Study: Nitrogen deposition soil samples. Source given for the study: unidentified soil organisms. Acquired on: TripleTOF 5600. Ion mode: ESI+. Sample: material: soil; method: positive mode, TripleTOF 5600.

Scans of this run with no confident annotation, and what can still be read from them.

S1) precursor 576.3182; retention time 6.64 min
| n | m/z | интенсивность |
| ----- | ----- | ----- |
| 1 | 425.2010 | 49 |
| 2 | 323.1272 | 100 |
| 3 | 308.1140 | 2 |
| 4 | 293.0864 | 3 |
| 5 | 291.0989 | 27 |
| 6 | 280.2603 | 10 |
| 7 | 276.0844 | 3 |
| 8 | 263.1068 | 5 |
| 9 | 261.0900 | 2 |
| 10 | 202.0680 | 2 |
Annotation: Tentative composition C31H46NO9+. Much of the strong signal is not assigned to this ion.

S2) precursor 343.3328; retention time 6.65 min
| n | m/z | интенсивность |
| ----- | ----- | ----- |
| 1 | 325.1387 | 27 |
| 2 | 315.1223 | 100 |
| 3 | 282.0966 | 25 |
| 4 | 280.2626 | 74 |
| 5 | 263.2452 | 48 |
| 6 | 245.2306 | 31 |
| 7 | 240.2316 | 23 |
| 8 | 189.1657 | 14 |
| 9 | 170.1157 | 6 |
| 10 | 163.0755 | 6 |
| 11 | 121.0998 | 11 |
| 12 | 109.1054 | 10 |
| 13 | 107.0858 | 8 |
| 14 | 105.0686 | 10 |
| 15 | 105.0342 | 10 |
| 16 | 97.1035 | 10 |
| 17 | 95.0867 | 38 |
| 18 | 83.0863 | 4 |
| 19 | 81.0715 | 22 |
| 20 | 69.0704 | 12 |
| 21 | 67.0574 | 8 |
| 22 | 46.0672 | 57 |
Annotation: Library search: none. Formula: undetermined. Small ions: 107.0858 C8H11+, 95.0867 C7H11+, 81.0715 C6H9+, 69.0704 C5H9+.

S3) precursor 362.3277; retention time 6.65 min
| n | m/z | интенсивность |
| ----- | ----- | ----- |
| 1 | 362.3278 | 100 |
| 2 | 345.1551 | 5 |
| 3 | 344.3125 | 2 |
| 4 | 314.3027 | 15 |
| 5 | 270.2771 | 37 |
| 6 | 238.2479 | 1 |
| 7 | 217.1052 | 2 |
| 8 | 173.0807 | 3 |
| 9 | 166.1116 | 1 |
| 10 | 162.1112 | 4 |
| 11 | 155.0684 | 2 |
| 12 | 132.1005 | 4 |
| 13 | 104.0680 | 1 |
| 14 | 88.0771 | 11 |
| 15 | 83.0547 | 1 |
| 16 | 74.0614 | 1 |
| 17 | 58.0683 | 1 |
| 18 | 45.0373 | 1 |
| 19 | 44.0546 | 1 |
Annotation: Composition C20H44NO4+; not identified further. A better scan would help confirm this. (p = 0.97).
Fragment ions: m/z 88.0771 C4H10NO+ | m/z 132.1005 C6H14NO2+ | m/z 162.1112 C7H16NO3+ | m/z 270.2771 C17H36NO+ (loss of C3H8O3) | m/z 362.3278 C20H44NO4+ (precursor)

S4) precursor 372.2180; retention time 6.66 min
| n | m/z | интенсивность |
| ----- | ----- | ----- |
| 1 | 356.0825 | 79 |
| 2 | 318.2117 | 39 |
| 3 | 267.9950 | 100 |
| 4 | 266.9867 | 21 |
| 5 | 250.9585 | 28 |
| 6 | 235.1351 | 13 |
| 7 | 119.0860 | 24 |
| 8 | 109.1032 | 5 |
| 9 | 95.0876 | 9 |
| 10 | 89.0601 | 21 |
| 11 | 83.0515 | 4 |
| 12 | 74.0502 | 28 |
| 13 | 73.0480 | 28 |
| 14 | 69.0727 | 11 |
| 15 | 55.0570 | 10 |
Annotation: Tentative composition C22H30NO4+. Another ion of the same compound would help confirm this. Much of the strong signal is not assigned to this ion.

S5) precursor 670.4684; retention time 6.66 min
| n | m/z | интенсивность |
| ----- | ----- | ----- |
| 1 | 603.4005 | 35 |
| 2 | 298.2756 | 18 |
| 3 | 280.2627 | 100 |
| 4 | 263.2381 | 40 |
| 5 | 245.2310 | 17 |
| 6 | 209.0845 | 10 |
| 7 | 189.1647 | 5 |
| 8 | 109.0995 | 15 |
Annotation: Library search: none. Ranked ion formulas (unconfirmed): C35H69NNaO7S+ 0.14.

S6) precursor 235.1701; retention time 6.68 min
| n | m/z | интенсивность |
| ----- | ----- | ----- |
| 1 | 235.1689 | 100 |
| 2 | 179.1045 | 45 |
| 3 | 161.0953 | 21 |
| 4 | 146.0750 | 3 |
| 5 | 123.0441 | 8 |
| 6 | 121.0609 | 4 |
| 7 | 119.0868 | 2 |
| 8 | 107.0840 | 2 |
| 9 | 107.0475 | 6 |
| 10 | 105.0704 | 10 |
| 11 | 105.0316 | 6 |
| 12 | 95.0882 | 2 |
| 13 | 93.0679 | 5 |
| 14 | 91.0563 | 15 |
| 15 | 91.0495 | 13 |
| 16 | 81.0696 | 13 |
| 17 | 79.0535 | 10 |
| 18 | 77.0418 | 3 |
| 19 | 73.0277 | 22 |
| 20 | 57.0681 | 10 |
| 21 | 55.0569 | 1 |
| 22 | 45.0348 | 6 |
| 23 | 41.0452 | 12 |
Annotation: Likely formula C15H22O2 ([M+H]+, ion C15H23O2+).

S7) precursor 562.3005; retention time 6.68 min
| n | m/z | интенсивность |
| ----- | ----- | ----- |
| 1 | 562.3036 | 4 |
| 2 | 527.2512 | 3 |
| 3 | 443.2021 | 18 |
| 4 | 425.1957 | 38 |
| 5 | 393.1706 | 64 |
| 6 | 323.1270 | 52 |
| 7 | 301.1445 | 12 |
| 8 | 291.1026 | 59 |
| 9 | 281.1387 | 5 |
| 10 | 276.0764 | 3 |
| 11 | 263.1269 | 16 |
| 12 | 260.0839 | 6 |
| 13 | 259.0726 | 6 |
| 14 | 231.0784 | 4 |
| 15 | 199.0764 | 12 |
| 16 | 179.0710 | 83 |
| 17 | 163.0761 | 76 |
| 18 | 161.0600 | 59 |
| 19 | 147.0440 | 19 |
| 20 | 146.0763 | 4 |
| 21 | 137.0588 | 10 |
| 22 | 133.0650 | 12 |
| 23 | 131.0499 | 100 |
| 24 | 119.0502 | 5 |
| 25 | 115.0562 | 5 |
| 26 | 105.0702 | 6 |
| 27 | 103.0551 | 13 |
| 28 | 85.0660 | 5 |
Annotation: [M+NH4]+ of C30H40O9; a weak lead is COc1cc(C(O)C(COC(=O)CC(C)C)Oc2ccc(C=CCOC(=O)CC(C)C)cc2OC)ccc1O or something close to it. (p = 0.51).
Fragment ions: m/z 85.0660 C5H9O+ | m/z 103.0551 C8H7+ | m/z 105.0702 C8H9+ | m/z 119.0502 C8H7O+ | m/z 131.0499 C9H7O+ | m/z 133.0650 C9H9O+ | m/z 137.0588 C8H9O2+ | m/z 147.0440 C9H7O2+ | m/z 161.0600 C10H9O2+ | m/z 163.0761 C10H11O2+ | m/z 179.0710 C10H11O3+ | m/z 199.0764 C13H11O2+ | m/z 263.1269 C15H19O4+ | m/z 281.1387 C15H21O5+ | m/z 291.1026 C19H15O3+ | m/z 301.1445 C18H21O4+ | m/z 562.3036 C30H44NO9+ (precursor)
Chance of each structure for C30H40O9 [M+NH4]+: COc1cc(C(O)C(COC(=O)CC(C)C)Oc2ccc(C=CCOC(=O)CC(C)C)cc2OC)ccc1O, p=0.41 | something else, p=0.59

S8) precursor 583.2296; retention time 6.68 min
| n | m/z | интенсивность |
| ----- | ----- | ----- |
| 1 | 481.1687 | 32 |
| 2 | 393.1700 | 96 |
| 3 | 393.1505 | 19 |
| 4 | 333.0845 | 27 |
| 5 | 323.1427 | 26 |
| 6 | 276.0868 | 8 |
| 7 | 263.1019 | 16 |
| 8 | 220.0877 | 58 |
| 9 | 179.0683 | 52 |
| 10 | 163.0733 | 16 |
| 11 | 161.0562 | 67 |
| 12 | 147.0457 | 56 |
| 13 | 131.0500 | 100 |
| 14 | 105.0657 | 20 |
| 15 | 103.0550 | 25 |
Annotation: [M+K]+ of C30H40O9; a weak lead is COc1cc(C(O)C(COC(=O)CC(C)C)Oc2ccc(C=CCOC(=O)CC(C)C)cc2OC)ccc1O or something close to it. Another ion of the same compound would help confirm this. (p = 0.50).
Fragment ions: m/z 103.0550 C8H7+ | m/z 131.0500 C9H7O+ | m/z 147.0457 C9H7O2+ | m/z 323.1427 C19H24KO2+

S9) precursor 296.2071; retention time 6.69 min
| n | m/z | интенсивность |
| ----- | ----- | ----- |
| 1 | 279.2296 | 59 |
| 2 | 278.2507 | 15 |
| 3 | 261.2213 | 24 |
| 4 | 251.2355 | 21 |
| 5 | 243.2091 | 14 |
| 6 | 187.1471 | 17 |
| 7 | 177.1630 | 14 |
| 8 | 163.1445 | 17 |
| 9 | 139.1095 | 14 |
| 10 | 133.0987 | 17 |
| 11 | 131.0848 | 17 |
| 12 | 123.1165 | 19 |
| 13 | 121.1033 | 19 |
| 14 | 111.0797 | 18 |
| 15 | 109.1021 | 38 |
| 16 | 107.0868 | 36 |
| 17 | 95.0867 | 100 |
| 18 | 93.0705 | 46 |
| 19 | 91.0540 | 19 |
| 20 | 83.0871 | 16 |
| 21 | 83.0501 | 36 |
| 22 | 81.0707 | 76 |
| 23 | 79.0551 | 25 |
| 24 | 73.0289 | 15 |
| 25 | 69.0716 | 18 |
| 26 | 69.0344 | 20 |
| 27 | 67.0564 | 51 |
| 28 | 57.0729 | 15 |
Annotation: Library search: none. Formula: undetermined. Small ions: 109.1021 C8H13+, 107.0868 C8H11+, 95.0867 C7H11+, 93.0705 C7H9+, 83.0871 C6H11+, 81.0707 C6H9+, 79.0551 C6H7+, 73.0289 C3H5O2+.

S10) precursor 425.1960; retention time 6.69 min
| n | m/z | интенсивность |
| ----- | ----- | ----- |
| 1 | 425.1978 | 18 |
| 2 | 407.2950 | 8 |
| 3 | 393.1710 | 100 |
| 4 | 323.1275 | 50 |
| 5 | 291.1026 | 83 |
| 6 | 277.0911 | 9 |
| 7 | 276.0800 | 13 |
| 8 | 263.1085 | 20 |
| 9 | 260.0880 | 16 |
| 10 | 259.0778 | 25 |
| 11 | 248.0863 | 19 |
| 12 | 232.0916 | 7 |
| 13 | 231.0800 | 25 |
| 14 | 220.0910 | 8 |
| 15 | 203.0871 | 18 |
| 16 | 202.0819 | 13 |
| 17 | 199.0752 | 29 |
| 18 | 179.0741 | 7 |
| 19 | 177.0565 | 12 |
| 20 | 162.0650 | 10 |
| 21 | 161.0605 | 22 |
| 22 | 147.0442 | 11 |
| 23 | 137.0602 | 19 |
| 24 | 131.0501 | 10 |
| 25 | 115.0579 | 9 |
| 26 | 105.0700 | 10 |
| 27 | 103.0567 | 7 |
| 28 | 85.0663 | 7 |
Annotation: Likely formula C25H28O6 ([M+H]+, ion C25H29O6+). Class: 2-arylbenzofuran flavonoids. (p = 0.84).
Fragment ions: m/z 85.0663 C5H9O+ | m/z 105.0700 C8H9+ | m/z 131.0501 C9H7O+ | m/z 137.0602 C8H9O2+ | m/z 147.0442 C9H7O2+ | m/z 161.0605 C10H9O2+ | m/z 177.0565 C10H9O3+ | m/z 199.0752 C13H11O2+ | m/z 203.0871 C16H11+ | m/z 231.0800 C17H11O+ | m/z 263.1085 C18H15O2+ | m/z 291.1026 C19H15O3+ | m/z 323.1275 C20H19O4+ | m/z 393.1710 C24H25O5+ (loss of CH4O) | m/z 425.1978 C25H29O6+ (precursor)

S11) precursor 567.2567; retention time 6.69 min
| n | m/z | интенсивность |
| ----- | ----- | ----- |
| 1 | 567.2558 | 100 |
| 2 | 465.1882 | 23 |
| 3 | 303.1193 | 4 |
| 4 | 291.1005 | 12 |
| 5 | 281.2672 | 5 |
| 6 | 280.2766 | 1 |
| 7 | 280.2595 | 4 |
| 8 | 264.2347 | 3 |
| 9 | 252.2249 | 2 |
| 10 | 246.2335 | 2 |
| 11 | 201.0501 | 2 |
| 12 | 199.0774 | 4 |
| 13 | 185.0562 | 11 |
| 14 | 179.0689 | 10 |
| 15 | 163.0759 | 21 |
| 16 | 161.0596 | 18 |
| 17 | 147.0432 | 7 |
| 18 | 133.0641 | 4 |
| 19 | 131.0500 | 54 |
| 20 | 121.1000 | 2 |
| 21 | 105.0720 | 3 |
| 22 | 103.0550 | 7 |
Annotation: Tentatively COc1cc(C(O)C(COC(=O)CC(C)C)Oc2ccc(C=CCOC(=O)CC(C)C)cc2OC)ccc1O (C30H40O9, [M+Na]+). Class: Phenols. (p = 0.64).
Fragment ions: m/z 103.0550 C8H7+ | m/z 131.0500 C9H7O+ | m/z 161.0596 C10H9O2+ | m/z 163.0759 C10H11O2+ | m/z 185.0562 C10H10NaO2+ | m/z 199.0774 C13H11O2+ | m/z 567.2558 C30H40NaO9+ (precursor)
Chance of each structure for C30H40O9 [M+Na]+: COc1cc(C(O)C(COC(=O)CC(C)C)Oc2ccc(C=CCOC(=O)CC(C)C)cc2OC)ccc1O, p=0.64 | something else, p=0.36

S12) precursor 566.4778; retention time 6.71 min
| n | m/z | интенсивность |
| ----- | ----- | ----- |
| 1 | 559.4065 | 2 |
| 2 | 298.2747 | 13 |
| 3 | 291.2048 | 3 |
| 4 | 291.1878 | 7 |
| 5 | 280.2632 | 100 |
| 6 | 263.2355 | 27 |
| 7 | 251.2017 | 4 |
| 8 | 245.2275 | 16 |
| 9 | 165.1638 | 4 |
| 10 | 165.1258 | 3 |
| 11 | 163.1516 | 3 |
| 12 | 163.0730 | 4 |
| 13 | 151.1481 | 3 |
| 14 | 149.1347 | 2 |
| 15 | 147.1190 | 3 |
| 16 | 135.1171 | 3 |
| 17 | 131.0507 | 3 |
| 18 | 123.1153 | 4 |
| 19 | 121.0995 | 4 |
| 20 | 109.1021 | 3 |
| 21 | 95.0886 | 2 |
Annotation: Tentative composition C34H64NO5+. (p = 0.86).
Fragment ions: m/z 165.1638 C12H21+ | m/z 245.2275 C18H29+ | m/z 263.2355 C18H31O+ | m/z 280.2632 C18H34NO+ | m/z 298.2747 C18H36NO2+

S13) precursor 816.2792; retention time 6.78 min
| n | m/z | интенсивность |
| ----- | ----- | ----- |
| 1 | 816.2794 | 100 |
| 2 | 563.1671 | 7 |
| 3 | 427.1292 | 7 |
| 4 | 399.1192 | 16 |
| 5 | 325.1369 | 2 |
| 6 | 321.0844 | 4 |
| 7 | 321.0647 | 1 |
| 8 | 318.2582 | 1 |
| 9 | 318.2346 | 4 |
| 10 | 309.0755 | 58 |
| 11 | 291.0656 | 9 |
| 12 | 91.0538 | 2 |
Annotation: Tentatively O=C(Cc1ccccc1)Oc1c(OC(=O)Cc2ccccc2)c(-c2ccc(O)cc2)c(OC(=O)Cc2ccccc2)c(OC(=O)Cc2ccccc2)c1-c1ccc(O)cc1 (C50H38O10, [M+NH4]+). (p = 0.50).
Fragment ions: m/z 291.0656 C18H11O4+ | m/z 309.0755 C18H13O5+ | m/z 816.2794 C50H42NO10+ (precursor)
Chance of each structure for C50H38O10 [M+NH4]+: O=C(Cc1ccccc1)Oc1c(OC(=O)Cc2ccccc2)c(-c2ccc(O)cc2)c(OC(=O)Cc2ccccc2)c(OC(=O)Cc2ccccc2)c1-c1ccc(O)cc1, p=0.50 | something else, p=0.50

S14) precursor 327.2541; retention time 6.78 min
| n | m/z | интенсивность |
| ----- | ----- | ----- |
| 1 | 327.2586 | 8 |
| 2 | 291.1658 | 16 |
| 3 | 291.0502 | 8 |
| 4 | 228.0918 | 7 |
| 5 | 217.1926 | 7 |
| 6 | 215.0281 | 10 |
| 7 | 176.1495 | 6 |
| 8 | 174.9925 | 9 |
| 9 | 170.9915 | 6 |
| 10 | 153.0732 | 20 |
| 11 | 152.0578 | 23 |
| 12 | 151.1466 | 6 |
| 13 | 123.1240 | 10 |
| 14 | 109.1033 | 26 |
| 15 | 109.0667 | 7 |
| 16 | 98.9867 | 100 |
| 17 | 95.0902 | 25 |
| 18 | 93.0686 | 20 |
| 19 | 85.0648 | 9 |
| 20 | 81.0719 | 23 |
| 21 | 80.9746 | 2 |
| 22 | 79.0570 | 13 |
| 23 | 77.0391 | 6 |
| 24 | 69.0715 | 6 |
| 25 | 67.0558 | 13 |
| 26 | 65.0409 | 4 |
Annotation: Tentative composition C19H35O4+. Another ion of the same compound would help confirm this. Much of the strong signal is not assigned to this ion.

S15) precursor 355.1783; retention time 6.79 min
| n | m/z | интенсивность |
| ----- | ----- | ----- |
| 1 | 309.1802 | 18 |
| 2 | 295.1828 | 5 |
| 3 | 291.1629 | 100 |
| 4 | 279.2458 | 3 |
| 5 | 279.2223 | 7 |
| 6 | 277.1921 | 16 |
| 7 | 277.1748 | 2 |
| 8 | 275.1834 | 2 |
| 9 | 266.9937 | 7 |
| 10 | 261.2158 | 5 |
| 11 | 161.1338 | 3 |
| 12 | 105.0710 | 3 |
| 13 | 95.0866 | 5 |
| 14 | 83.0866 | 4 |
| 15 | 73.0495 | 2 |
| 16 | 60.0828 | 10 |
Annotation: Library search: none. Ranked ion formulas (unconfirmed): C17H28N2O4P+ 0.30. Neutral losses: CH2O2 + H2O to 291.1629.

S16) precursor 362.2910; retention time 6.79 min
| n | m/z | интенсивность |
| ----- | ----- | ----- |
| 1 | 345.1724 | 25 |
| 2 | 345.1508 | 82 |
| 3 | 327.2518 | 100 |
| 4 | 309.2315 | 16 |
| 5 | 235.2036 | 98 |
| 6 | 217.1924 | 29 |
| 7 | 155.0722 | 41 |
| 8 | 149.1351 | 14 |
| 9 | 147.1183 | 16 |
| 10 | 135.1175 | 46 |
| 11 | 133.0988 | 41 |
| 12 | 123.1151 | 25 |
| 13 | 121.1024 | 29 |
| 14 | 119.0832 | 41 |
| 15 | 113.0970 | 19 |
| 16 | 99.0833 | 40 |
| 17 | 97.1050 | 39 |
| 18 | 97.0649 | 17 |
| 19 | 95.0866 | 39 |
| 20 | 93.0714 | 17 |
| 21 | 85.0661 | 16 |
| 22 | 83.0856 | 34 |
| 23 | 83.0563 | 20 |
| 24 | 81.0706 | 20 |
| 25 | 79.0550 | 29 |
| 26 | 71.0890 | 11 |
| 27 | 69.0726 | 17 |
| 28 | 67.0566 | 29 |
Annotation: Tentative composition C19H40NO5+.

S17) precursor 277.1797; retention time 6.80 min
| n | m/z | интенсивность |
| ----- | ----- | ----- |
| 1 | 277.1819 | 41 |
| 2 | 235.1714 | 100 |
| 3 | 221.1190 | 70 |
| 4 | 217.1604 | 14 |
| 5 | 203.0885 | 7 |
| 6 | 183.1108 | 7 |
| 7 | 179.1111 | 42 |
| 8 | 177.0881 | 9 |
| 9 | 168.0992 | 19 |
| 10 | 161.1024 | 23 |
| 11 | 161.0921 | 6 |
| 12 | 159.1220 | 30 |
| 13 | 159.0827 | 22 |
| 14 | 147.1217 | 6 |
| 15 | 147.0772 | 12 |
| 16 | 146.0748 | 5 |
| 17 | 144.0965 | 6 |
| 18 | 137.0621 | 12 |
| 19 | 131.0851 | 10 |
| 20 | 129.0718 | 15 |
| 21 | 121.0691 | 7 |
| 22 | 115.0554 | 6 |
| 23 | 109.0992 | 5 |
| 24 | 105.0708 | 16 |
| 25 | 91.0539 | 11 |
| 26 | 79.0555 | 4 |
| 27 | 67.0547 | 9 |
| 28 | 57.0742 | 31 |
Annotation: Likely formula C17H24O3 ([M+H]+, ion C17H25O3+). A better scan would help confirm this. (p = 0.85).
Fragment ions: m/z 67.0547 C5H7+ | m/z 79.0555 C6H7+ | m/z 91.0539 C7H7+ | m/z 105.0708 C8H9+ | m/z 115.0554 C9H7+ | m/z 131.0851 C10H11+ | m/z 217.1604 C15H21O+ (loss of C2H4O2) | m/z 221.1190 C13H17O3+ (loss of C4H8) | m/z 235.1714 C15H23O2+ (loss of C2H2O) | m/z 277.1819 C17H25O3+ (precursor)

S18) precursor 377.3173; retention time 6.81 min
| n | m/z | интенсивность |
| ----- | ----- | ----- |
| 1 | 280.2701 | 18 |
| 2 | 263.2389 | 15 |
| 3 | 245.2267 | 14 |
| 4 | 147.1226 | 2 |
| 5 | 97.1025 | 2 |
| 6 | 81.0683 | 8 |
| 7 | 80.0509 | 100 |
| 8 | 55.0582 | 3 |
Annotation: Tentative composition C23H41N2O2+. (p = 0.68).
Fragment ions: m/z 80.0509 C5H6N+ | m/z 245.2267 C18H29+ | m/z 263.2389 C18H31O+

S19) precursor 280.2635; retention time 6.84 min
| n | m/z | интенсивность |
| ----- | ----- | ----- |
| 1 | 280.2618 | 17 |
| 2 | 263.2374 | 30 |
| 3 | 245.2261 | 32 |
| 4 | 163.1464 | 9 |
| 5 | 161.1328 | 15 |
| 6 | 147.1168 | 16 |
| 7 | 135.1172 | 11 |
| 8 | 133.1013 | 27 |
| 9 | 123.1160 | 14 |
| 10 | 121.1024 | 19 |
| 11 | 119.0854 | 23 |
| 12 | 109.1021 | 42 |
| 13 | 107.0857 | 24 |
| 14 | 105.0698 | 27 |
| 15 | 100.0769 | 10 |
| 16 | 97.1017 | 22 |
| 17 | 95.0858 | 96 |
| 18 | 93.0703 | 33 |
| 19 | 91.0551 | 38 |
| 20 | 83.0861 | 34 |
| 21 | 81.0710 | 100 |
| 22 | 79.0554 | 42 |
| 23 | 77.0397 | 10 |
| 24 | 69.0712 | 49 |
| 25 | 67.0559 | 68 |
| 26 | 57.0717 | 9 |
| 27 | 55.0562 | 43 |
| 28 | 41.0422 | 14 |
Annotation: Tentative composition C18H34NO+. (p = 0.80).
Fragment ions: m/z 67.0559 C5H7+ | m/z 69.0712 C5H9+ | m/z 77.0397 C6H5+ | m/z 79.0554 C6H7+ | m/z 81.0710 C6H9+ | m/z 83.0861 C6H11+ | m/z 91.0551 C7H7+ | m/z 93.0703 C7H9+ | m/z 95.0858 C7H11+ | m/z 97.1017 C7H13+ | m/z 100.0769 C5H10NO+ | m/z 105.0698 C8H9+ | m/z 107.0857 C8H11+ | m/z 109.1021 C8H13+ | m/z 119.0854 C9H11+ | m/z 121.1024 C9H13+ | m/z 123.1160 C9H15+ | m/z 133.1013 C10H13+ | m/z 135.1172 C10H15+ | m/z 147.1168 C11H15+ | m/z 245.2261 C18H29+ (loss of H2O + NH3) | m/z 263.2374 C18H31O+ (loss of NH3) | m/z 280.2618 C18H34NO+ (precursor)
